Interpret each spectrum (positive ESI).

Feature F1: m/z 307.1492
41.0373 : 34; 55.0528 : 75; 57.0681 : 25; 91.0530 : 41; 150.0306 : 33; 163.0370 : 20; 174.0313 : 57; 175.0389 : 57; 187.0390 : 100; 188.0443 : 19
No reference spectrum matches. No confident formula. tR 9.3 min.

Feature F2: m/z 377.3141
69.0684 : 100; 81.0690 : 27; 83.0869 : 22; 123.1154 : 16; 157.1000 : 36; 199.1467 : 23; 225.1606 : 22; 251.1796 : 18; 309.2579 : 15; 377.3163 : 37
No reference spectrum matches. No confident formula. Low-mass fragments fit 81.0690 C6H9+. tR 9.4 min.

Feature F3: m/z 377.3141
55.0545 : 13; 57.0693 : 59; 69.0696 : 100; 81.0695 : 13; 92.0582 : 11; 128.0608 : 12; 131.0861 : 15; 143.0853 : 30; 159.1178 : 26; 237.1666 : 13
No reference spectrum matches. Candidate ion formulas, none certain: C23H41N2O2+ (67% of fragment height). Low-mass fragments fit 143.0853 C11H11+, 131.0861 C10H11+, 81.0695 C6H9+, 69.0696 C5H9+, 57.0693 C4H9+, 55.0545 C4H7+. tR 9.4 min.

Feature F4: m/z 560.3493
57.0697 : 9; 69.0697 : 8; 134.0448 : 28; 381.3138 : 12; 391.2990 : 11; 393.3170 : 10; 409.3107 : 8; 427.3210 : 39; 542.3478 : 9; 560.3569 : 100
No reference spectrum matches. No confident formula. Low-mass fragments fit 69.0697 C5H9+, 57.0697 C4H9+. tR 9.4 min.

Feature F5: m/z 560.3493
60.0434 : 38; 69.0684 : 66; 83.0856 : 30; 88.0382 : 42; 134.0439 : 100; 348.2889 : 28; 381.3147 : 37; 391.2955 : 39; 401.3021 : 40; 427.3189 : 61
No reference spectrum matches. No confident formula. Low-mass fragments fit 88.0382 C3H6NO2+, 83.0856 C6H11+, 60.0434 C2H6NO+. tR 9.4 min.

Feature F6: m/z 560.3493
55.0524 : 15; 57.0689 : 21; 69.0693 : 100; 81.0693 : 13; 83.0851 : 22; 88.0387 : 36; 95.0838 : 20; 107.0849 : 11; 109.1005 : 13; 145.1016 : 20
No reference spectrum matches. No confident formula. Low-mass fragments fit 145.1016 C11H13+, 109.1005 C8H13+, 107.0849 C8H11+, 88.0387 C3H6NO2+, 83.0851 C6H11+, 81.0693 C6H9+, 69.0693 C5H9+, 57.0689 C4H9+. tR 9.4 min.

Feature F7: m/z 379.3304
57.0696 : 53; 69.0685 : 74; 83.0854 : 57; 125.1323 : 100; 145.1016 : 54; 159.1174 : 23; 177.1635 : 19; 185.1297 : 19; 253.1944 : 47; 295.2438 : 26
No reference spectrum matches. No confident formula. Low-mass fragments fit 159.1174 C12H15+, 145.1016 C11H13+, 125.1323 C9H17+, 83.0854 C6H11+, 57.0696 C4H9+. tR 9.4 min.

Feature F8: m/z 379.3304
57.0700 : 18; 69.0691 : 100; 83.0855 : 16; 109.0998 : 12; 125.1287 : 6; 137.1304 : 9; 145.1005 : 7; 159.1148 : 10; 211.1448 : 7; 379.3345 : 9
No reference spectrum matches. Candidate ion formulas, none certain: C23H43N2O2+ (49% of fragment height). Low-mass fragments fit 145.1005 C11H13+, 83.0855 C6H11+, 69.0691 C5H9+, 57.0700 C4H9+. tR 9.4 min.

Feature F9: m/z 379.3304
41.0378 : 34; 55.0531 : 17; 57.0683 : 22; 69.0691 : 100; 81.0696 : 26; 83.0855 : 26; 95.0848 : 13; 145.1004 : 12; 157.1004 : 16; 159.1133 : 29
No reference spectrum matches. Candidate ion formulas, none certain: C23H43N2O2+ (87% of fragment height). Top candidate: [M+H]+ of C23H42N2O2. If C23H43N2O2+: fragments: 159.1133 C7H15N2O2+, 157.1004 C12H13+, 145.1004 C11H13+, 95.0848 C7H11+, 83.0855 C6H11+, 81.0696 C6H9+, 69.0691 C5H9+, 55.0531 C4H7+, 41.0378 C3H5+. tR 9.4 min.

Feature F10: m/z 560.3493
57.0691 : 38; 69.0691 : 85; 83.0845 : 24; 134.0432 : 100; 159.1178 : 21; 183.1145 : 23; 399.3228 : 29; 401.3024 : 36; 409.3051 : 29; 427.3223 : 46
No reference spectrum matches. No confident formula. Low-mass fragments fit 83.0845 C6H11+, 69.0691 C5H9+, 57.0691 C4H9+. tR 9.4 min.

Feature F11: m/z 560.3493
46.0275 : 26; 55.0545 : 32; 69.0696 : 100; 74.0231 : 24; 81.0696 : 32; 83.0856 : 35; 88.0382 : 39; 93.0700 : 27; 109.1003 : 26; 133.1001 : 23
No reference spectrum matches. No confident formula. Low-mass fragments fit 109.1003 C8H13+, 93.0700 C7H9+, 88.0382 C3H6NO2+, 83.0856 C6H11+, 81.0696 C6H9+, 74.0231 C2H4NO2+, 69.0696 C5H9+, 55.0545 C4H7+. tR 9.4 min.

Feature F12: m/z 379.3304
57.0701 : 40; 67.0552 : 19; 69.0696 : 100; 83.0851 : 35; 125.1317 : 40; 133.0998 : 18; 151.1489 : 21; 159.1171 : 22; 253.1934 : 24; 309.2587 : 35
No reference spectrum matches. Candidate ion formulas, none certain: C23H43N2O2+ (65% of fragment height). Top candidate: [M+H]+ of C23H42N2O2. If C23H43N2O2+: fragments: 159.1171 C12H15+, 151.1489 C11H19+, 125.1317 C9H17+, 83.0851 C6H11+, 69.0696 C5H9+, 67.0552 C5H7+, 57.0701 C4H9+. tR 9.4 min.

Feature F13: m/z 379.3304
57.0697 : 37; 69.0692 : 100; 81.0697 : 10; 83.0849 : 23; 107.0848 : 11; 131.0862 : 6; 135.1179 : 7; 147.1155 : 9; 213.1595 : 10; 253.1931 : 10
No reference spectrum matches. Candidate ion formulas, none certain: C23H43N2O2+ (74% of fragment height). Top candidate: [M+H]+ of C23H42N2O2. If C23H43N2O2+: main product ions: 213.1595 C11H21N2O2+, 147.1155 C11H15+, 131.0862 C10H11+, 107.0848 C8H11+, 83.0849 C6H11+, 81.0697 C6H9+, 69.0692 C5H9+, 57.0697 C4H9+. tR 9.4 min.

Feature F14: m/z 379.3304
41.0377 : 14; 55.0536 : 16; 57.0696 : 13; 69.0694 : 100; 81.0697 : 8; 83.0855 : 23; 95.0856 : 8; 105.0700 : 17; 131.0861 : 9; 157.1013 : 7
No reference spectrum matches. No confident formula. Low-mass fragments fit 157.1013 C12H13+, 131.0861 C10H11+, 105.0700 C8H9+, 95.0856 C7H11+, 83.0855 C6H11+, 81.0697 C6H9+, 69.0694 C5H9+, 57.0696 C4H9+, 55.0536 C4H7+, 41.0377 C3H5+. tR 9.4 min.

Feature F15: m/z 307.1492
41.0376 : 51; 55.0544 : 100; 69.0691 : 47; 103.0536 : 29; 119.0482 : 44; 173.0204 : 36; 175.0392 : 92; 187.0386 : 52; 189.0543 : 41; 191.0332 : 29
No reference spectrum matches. No confident formula. Low-mass fragments fit 103.0536 C8H7+, 69.0691 C5H9+, 55.0544 C4H7+, 41.0376 C3H5+. tR 9.4 min.

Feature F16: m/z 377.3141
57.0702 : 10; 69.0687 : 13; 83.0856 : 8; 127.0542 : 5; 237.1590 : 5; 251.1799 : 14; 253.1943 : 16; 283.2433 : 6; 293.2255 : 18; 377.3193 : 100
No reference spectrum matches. Candidate ion formulas, none certain: C23H41N2O2+ (53% of fragment height). Low-mass fragments fit 127.0542 C10H7+, 83.0856 C6H11+, 69.0687 C5H9+, 57.0702 C4H9+. tR 9.4 min.

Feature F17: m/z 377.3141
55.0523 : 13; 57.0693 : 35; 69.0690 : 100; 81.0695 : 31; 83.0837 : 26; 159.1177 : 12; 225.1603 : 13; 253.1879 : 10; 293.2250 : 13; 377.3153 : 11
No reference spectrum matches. Candidate ion formulas, none certain: C23H41N2O2+ (48% of fragment height). Low-mass fragments fit 81.0695 C6H9+, 69.0690 C5H9+, 57.0693 C4H9+. tR 9.4 min.

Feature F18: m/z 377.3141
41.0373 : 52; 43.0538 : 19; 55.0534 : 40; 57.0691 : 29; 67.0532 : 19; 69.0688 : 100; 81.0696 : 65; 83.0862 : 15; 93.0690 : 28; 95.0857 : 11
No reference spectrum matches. No confident formula. Low-mass fragments fit 95.0857 C7H11+, 93.0690 C7H9+, 83.0862 C6H11+, 81.0696 C6H9+, 69.0688 C5H9+, 57.0691 C4H9+, 55.0534 C4H7+, 43.0538 C3H7+. tR 9.4 min.

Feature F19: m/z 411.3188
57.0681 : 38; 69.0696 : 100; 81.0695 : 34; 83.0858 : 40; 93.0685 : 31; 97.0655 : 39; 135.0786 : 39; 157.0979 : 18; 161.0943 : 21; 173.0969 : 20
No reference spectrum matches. No confident formula. Low-mass fragments fit 97.0655 C6H9O+, 83.0858 C6H11+, 81.0695 C6H9+, 69.0696 C5H9+. tR 9.4 min.

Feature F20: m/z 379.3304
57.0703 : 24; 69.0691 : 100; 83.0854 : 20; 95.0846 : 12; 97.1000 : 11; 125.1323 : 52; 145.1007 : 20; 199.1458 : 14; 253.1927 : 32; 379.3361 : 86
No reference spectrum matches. No confident formula. Low-mass fragments fit 145.1007 C11H13+, 125.1323 C9H17+, 97.1000 C7H13+, 83.0854 C6H11+, 69.0691 C5H9+, 57.0703 C4H9+. tR 9.4 min.

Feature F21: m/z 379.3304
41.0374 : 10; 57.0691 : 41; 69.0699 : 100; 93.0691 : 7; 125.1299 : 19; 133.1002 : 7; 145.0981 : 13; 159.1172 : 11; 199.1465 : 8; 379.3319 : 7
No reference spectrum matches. Candidate ion formulas, none certain: C23H43N2O2+ (84% of fragment height). Top candidate: [M+H]+ of C23H42N2O2. If C23H43N2O2+: assigned ions: 199.1465 C15H19+, 159.1172 C12H15+, 133.1002 C10H13+, 93.0691 C7H9+, 69.0699 C5H9+, 57.0691 C4H9+, 41.0374 C3H5+. tR 9.4 min.

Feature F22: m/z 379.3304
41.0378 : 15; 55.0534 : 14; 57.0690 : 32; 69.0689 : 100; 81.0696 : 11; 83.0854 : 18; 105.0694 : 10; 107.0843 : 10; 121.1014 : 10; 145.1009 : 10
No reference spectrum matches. No confident formula. Low-mass fragments fit 145.1009 C11H13+, 121.1014 C9H13+, 105.0694 C8H9+, 83.0854 C6H11+, 81.0696 C6H9+, 69.0689 C5H9+, 57.0690 C4H9+, 55.0534 C4H7+, 41.0378 C3H5+. tR 9.4 min.

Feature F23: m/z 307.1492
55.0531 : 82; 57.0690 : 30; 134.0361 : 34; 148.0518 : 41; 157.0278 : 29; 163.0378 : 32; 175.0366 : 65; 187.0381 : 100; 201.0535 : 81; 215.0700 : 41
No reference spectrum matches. No confident formula. Low-mass fragments fit 57.0690 C4H9+, 55.0531 C4H7+. tR 9.4 min.

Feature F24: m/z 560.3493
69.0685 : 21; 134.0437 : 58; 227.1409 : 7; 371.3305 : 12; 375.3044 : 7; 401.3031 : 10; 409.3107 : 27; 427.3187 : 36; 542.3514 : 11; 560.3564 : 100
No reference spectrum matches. No confident formula. tR 9.4 min.

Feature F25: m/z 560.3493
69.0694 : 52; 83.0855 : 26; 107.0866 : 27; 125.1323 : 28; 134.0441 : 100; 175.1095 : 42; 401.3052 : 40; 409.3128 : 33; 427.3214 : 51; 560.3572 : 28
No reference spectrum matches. No confident formula. Low-mass fragments fit 125.1323 C9H17+, 83.0855 C6H11+, 69.0694 C5H9+. tR 9.4 min.

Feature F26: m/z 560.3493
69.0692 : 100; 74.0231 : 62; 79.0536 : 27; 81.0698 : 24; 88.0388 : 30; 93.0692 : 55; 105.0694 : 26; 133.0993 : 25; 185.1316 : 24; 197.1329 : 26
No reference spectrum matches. No confident formula. Low-mass fragments fit 105.0694 C8H9+, 93.0692 C7H9+, 88.0388 C3H6NO2+, 81.0698 C6H9+, 79.0536 C6H7+, 74.0231 C2H4NO2+, 69.0692 C5H9+. tR 9.4 min.

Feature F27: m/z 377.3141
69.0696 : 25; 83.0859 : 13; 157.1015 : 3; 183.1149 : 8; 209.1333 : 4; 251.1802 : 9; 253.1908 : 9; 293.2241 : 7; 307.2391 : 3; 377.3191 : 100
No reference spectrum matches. Candidate ion formulas, none certain: C23H41N2O2+ (56% of fragment height). Top candidate: [M+H]+ of C23H40N2O2. If C23H41N2O2+: peaks explained: 307.2391 C18H31N2O2+, 253.1908 C14H25N2O2+, 157.1015 C12H13+, 83.0859 C6H11+, 69.0696 C5H9+. tR 9.4 min.

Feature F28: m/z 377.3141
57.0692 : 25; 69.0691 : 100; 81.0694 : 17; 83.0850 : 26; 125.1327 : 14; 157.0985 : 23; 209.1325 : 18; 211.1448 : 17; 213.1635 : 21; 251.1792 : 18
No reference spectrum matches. Candidate ion formulas, none certain: C23H41N2O2+ (63% of fragment height). Low-mass fragments fit 125.1327 C9H17+, 83.0850 C6H11+, 81.0694 C6H9+, 69.0691 C5H9+, 57.0692 C4H9+. tR 9.4 min.

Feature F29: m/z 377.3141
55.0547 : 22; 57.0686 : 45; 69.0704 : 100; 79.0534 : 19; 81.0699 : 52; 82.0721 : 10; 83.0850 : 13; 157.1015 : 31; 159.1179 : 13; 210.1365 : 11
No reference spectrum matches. No confident formula. Low-mass fragments fit 157.1015 C12H13+, 83.0850 C6H11+, 81.0699 C6H9+, 79.0534 C6H7+, 69.0704 C5H9+, 55.0547 C4H7+. tR 9.4 min.

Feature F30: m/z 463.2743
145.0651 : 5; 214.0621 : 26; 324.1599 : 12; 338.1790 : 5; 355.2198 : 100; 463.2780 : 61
[M+H]+ of C29H35FN2O2; best candidate, uncertain: OCC1C(c2ccc(C#Cc3ccccc3F)cc2)C2CN(CC3CCOCC3)CCCCN12. A better scan would help confirm this. tR 9.5 min.
Candidates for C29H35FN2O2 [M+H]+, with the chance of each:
  OCC1C(c2ccc(C#Cc3ccccc3F)cc2)C2CN(CC3CCOCC3)CCCCN12 0.62
  none of these 0.38
Peak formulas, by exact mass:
  355.2198 = C22H28FN2O+
  463.2780 = C29H36FN2O2+ precursor

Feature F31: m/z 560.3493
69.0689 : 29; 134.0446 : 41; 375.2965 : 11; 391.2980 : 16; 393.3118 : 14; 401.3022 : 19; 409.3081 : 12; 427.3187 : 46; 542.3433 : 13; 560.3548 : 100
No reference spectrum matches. No confident formula. Low-mass fragments fit 69.0689 C5H9+. tR 9.5 min.

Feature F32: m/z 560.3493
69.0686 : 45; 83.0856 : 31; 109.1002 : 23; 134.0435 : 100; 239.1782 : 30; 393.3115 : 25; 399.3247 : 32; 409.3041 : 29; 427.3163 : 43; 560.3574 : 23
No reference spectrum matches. No confident formula. Low-mass fragments fit 83.0856 C6H11+. tR 9.5 min.

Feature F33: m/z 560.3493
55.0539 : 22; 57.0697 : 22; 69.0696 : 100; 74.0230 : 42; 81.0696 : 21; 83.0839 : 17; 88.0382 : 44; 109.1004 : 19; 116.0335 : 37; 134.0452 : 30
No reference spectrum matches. No confident formula. Low-mass fragments fit 116.0335 C4H6NO3+, 109.1004 C8H13+, 88.0382 C3H6NO2+, 81.0696 C6H9+, 74.0230 C2H4NO2+, 69.0696 C5H9+, 57.0697 C4H9+, 55.0539 C4H7+. tR 9.5 min.

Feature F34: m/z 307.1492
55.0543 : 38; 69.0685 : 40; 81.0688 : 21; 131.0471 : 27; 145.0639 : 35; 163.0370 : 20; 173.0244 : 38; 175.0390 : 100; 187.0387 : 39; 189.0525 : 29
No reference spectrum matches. No confident formula. Low-mass fragments fit 55.0543 C4H7+. tR 9.5 min.

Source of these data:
Sample origin: Penicillium atrosanguineum
MS platform: 6545 Q-TOF LC/MS
Preparation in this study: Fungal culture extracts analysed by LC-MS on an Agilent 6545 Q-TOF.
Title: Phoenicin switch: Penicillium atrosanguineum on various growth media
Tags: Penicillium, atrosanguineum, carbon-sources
